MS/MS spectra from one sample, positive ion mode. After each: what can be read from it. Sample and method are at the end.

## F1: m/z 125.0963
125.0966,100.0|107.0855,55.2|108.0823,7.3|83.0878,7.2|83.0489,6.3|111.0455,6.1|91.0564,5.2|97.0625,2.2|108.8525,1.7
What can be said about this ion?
Composition C8H13O+; not identified further. This scan alone may not settle the call. Estimated probability 0.93. Eluted at 2.9 min.
Peak assignments: 83.0489 = C5H7O+ (loss of C3H6); 107.0855 = C8H11+ (loss of H2O); 125.0966 = precursor

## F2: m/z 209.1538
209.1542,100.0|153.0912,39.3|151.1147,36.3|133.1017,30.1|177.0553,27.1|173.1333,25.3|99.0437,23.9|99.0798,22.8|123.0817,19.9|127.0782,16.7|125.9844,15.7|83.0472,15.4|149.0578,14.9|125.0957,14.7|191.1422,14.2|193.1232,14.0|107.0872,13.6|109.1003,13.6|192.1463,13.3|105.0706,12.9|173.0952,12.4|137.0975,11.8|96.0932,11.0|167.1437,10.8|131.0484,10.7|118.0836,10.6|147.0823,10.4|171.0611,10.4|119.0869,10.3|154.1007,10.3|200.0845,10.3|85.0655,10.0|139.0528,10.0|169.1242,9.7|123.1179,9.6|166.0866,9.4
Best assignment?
Composition C13H21O2+; not identified further. Eluted at 3.0 min.

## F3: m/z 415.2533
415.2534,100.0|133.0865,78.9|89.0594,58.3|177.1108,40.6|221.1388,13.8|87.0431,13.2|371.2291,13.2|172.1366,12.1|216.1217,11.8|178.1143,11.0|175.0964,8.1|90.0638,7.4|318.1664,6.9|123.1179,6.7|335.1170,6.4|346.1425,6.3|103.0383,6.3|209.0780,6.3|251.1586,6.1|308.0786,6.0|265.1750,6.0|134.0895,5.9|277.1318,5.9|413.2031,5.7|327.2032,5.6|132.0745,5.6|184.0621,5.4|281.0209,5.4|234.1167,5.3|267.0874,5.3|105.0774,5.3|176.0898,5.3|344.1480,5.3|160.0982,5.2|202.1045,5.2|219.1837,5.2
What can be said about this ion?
[M+H]+ of C18H38O10, probably Nonaethylene glycol, OCCOCCOCCOCCOCCOCCOCCOCCOCCO. Estimated probability 0.83. Eluted at 3.0 min.
Peak assignments: 87.0431 = C4H7O2+; 89.0594 = C4H9O2+ (piece *CCOCCO); 103.0383 = C4H7O3+; 123.1179 = C9H15+; 133.0865 = C6H13O3+ (piece *CCOCCOCCO); 175.0964 = C8H15O4+; 221.1388 = C10H21O5+ (piece *CCOCCOCCOCCOCCO); 327.2032 = C14H31O8+ (piece *OCCOCCOCCOCCOCCOCCOCCO); 371.2291 = C16H35O9+ (loss of C2H4O); 415.2534 = precursor
Structure candidates for C18H38O10 [M+H]+, most likely first: Nonaethylene glycol, OCCOCCOCCOCCOCCOCCOCCOCCOCCO 83%; OCCOCCOCCOCC(COCCO)COCCOCCOCCO 5%; none of these 12%

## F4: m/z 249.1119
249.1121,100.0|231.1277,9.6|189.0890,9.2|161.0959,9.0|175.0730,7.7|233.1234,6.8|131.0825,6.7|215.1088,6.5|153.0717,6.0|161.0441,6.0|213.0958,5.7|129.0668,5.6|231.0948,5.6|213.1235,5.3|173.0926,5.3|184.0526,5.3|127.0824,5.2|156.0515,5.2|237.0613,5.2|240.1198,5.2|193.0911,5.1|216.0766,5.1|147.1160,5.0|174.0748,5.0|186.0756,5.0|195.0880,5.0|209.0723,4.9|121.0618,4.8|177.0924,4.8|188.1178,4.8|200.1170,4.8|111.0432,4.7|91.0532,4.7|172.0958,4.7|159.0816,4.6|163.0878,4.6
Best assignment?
Best ion formula, uncertain: C14H17O4+. Eluted at 3.0 min.

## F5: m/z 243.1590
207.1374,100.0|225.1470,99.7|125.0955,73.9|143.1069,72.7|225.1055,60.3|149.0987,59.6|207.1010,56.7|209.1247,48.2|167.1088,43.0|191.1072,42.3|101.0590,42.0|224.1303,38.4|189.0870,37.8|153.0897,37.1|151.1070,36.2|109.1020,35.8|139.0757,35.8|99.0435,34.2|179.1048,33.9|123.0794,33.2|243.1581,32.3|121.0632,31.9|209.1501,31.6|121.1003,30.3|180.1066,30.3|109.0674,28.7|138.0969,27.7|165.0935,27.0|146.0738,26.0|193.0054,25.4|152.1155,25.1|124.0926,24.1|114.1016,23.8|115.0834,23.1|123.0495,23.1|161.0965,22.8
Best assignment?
Best ion formula, uncertain: C13H23O4+. Much of the strong signal is not assigned to this ion. Eluted at 3.0 min.

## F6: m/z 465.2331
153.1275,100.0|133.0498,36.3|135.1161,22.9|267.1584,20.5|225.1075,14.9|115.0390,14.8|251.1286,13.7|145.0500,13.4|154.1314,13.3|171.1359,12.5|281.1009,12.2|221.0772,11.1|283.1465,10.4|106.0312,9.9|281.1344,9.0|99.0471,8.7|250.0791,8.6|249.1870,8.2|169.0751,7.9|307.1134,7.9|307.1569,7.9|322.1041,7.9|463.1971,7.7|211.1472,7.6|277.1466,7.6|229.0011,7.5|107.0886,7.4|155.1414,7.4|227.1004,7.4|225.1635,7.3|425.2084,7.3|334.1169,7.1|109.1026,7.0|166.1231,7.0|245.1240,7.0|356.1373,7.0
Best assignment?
Ion C21H37O11+, likely [M+H]+ of C21H36O11; structure open. Estimated probability 0.70. Eluted at 3.0 min.
Peak assignments: 115.0390 = C5H7O3+; 133.0498 = C5H9O4+; 135.1161 = C10H15+; 145.0500 = C6H9O4+; 153.1275 = C10H17O+; 211.1472 = C16H19+; 225.1635 = C17H21+; 251.1286 = C14H19O4+; 267.1584 = C15H23O4+

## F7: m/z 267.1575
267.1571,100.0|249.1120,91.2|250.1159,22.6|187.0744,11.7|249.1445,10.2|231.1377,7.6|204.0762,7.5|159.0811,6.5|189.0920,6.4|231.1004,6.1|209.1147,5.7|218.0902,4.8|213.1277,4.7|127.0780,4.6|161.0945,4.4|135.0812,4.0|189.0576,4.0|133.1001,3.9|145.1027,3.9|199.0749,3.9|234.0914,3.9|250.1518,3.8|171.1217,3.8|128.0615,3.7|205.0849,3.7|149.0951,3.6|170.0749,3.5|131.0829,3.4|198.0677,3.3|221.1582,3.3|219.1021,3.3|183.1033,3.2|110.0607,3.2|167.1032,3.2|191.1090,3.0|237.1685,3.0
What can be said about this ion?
Best ion formula, uncertain: C15H23O4+. This scan alone may not settle the call. Eluted at 3.0 min.

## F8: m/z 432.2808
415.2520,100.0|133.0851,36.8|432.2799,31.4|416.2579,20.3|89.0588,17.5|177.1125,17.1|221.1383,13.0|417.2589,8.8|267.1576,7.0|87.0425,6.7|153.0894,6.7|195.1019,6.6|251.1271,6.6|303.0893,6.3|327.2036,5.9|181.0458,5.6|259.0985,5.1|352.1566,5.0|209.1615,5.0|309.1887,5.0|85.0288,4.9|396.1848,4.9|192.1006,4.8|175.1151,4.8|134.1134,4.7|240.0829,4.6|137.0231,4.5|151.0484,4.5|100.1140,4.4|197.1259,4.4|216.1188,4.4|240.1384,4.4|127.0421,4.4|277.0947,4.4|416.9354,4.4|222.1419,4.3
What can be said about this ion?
[M+NH4]+ of C18H38O10, probably Nonaethylene glycol, OCCOCCOCCOCCOCCOCCOCCOCCOCCO. Estimated probability 0.81. Eluted at 3.0 min.
Peak assignments: 85.0288 = C4H5O2+; 89.0588 = C4H9O2+ (piece *CCOCCO); 133.0851 = C6H13O3+ (piece *CCOCCOCCO); 137.0231 = C7H5O3+; 177.1125 = C8H17O4+ (piece *CCOCCOCCOCCO); 195.1019 = C11H15O3+; 221.1383 = C10H21O5+ (piece *CCOCCOCCOCCOCCO); 415.2520 = C18H39O10+ (loss of NH3); 432.2799 = precursor
Structure candidates for C18H38O10 [M+NH4]+, most likely first: Nonaethylene glycol, OCCOCCOCCOCCOCCOCCOCCOCCOCCO 81%; none of these 19%

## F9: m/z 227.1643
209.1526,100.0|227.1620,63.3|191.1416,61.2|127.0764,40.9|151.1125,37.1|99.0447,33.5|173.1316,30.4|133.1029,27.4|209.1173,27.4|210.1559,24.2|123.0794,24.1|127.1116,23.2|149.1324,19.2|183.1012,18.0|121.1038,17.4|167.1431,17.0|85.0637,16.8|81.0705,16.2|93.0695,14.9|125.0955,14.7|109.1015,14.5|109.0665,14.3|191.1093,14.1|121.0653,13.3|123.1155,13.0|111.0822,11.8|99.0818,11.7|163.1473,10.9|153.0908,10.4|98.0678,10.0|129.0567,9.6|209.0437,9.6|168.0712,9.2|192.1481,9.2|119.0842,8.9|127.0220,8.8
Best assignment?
Precursor loses H2O to 209.1526, 3 H2O to 173.1316, C2H4O2 to 167.1431, CH2O2 + H2O to 163.1473. Low-mass fragments fit 151.1125 C10H15O+, 149.1324 C11H17+, 127.0764 C7H11O2+, 109.1015 C8H13+, 99.0447 C5H7O2+, 93.0695 C7H9+, 81.0705 C6H9+. Eluted at 3.0 min.

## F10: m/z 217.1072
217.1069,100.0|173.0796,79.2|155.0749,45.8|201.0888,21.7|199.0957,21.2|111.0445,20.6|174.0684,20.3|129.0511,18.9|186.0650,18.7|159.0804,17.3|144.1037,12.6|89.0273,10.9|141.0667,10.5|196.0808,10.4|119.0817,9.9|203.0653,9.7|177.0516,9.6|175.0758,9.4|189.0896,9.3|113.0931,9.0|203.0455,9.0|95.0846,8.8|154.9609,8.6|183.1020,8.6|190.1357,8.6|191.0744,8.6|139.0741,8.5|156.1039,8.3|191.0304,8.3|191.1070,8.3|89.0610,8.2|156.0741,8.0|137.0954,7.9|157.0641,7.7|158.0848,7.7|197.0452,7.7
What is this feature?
Best ion formula, uncertain: C10H17O5+. Eluted at 3.1 min.

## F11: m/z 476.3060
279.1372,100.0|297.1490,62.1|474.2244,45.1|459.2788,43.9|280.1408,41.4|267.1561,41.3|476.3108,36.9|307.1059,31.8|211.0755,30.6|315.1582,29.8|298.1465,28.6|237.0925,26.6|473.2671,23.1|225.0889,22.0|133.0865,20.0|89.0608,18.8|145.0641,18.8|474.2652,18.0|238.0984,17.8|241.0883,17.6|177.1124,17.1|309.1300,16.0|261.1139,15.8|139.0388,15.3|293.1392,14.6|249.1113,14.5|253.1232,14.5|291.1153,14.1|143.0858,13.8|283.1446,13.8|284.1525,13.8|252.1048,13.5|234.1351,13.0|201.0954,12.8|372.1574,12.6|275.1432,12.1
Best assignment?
Best ion formula, uncertain: C20H46NO11+. This scan alone may not settle the call. Eluted at 3.1 min.

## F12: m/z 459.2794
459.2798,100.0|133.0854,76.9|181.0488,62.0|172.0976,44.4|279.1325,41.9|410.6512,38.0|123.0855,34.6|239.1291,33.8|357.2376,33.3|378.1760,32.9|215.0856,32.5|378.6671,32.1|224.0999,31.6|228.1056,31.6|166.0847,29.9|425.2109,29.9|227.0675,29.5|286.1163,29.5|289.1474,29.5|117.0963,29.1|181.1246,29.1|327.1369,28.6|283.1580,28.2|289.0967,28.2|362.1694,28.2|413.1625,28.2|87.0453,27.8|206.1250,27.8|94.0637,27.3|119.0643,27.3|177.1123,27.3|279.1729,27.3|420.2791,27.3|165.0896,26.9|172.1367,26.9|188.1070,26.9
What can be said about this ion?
Best ion formula, uncertain: C20H43O11+. This scan alone may not settle the call. Much of the strong signal is not assigned to this ion. Eluted at 3.1 min.

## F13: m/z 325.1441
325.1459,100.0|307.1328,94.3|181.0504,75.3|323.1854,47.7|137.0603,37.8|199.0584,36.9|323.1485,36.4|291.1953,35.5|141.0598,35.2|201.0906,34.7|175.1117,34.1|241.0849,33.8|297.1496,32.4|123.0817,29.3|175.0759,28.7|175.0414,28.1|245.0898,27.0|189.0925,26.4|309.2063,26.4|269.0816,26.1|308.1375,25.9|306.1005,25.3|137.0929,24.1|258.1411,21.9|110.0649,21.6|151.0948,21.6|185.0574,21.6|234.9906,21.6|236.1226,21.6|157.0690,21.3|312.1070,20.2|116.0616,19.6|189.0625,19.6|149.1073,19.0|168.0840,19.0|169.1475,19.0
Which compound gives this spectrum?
Best ion formula, uncertain: C20H21O4+. Eluted at 3.1 min.

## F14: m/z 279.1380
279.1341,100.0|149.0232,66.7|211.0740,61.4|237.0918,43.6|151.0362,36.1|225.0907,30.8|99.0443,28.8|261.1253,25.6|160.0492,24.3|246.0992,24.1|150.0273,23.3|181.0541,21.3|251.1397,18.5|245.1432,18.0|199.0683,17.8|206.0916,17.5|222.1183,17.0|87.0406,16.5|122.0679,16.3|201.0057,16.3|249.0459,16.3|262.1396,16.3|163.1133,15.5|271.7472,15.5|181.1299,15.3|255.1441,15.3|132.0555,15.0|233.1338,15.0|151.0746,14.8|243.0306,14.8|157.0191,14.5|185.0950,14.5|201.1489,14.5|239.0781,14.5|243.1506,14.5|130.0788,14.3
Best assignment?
Precursor loses C3H6 to 237.0918, C5H8 to 211.0740. Candidate ion formulas, none certain: C11H23N2O4S+ (47% of fragment height). Eluted at 3.1 min.

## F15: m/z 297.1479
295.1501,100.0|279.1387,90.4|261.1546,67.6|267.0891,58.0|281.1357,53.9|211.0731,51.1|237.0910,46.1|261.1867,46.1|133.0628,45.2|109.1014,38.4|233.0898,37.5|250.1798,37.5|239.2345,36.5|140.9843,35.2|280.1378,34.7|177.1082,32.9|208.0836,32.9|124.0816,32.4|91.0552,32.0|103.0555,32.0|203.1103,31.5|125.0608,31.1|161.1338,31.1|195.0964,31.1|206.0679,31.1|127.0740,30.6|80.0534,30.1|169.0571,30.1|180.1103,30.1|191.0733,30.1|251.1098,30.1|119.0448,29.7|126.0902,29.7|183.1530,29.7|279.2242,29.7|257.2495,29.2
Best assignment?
Composition C19H21O3+; not identified further. This scan alone may not settle the call. Much of the strong signal is not assigned to this ion. Eluted at 3.1 min.

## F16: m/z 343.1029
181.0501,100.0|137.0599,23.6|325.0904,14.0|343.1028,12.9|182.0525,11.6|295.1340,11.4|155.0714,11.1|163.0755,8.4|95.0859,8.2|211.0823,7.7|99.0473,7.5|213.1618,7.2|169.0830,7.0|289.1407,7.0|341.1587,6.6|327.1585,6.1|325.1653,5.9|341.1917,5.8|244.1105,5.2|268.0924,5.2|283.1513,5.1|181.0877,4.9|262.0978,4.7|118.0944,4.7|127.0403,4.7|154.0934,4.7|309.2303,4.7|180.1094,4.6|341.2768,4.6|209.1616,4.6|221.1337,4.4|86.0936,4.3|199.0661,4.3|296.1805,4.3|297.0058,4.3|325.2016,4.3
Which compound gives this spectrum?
Ion C15H19O9+, likely [M+H]+ of C15H18O9; structure open. Estimated probability 0.70. Eluted at 3.1 min.
Peak assignments: 95.0859 = C7H11+; 137.0599 = C8H9O2+; 155.0714 = C8H11O3+; 163.0755 = C10H11O2+; 181.0501 = C9H9O4+; 211.0823 = C7H15O7+; 325.0904 = C15H17O8+ (loss of H2O); 343.1028 = precursor

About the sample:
Listed for the study as a whole: Homo sapiens, environmental samples
Mass spectrometer: maXis
Study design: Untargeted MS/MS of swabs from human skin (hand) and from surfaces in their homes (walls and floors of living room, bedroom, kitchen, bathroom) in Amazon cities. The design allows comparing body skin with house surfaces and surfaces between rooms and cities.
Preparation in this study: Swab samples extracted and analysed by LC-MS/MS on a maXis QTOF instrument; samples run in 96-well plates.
Material: house wall surface
Data set: Amazon skin and environmental samples
Keywords: Amazon, skin, environment
